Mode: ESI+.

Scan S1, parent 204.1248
187.095 100 C9H15O4+ loss of NH3
188.108 39
95.086 33 C7H11+ loss of C2H7NO4
169.087 33 C9H13O3+ loss of H2O + NH3
185.120 29
92.054 20
187.060 20
177.086 18
196.096 17
127.039 14 C6H7O3+ loss of C3H11NO
-> C9H18NO4+; most likely C9H14O4 as [M+NH4]+. No structure assigned. A better scan would help confirm this. (p = 0.89). Retention time: 135 s.
Structure candidates for C9H14O4 [M+NH4]+, most likely first: 5-(2-Methylpropyl)tetrahydro-2-oxo-3-furancarboxylic acid, CC(C)CC1CC(C(=O)O)C(=O)O1: 0.06 | 5-Butyltetrahydro-2-oxo-3-furancarboxylic acid, CCCCC1CC(C(=O)O)C(=O)O1: 0.05 | not listed: 0.89

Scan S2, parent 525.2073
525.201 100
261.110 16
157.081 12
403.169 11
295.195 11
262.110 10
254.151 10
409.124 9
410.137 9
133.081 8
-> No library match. No confident formula. Retention time: 341 s.

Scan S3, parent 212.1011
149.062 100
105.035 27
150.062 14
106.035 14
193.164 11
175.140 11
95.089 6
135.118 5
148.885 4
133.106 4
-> Best ion formula, uncertain: C11H15O4+. What was isolated is the M+1 isotope of that ion. Retention time: 286 s.

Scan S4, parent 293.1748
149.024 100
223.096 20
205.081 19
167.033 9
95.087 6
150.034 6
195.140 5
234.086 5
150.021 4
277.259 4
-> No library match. Candidate ion formulas, none certain: C17H25O4+ (44% of fragment height). Retention time: 396 s.

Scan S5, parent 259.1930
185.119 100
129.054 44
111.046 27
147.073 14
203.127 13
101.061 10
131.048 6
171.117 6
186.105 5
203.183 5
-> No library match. No confident formula. Fragments with one fitting formula: 101.061 C5H9O2+. Retention time: 371 s.

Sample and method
Organism or sample type: Homo sapiens
Instrument: maXis
Study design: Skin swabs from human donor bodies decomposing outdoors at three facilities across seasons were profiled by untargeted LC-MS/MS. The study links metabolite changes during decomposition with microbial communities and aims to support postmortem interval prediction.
Run details: method: reverse phase C18, positive ESI, maXis II; treatment: decomposition of donor body outdoors; material: skin swab; clinical group: deceased; extract: 80% methanol
Project: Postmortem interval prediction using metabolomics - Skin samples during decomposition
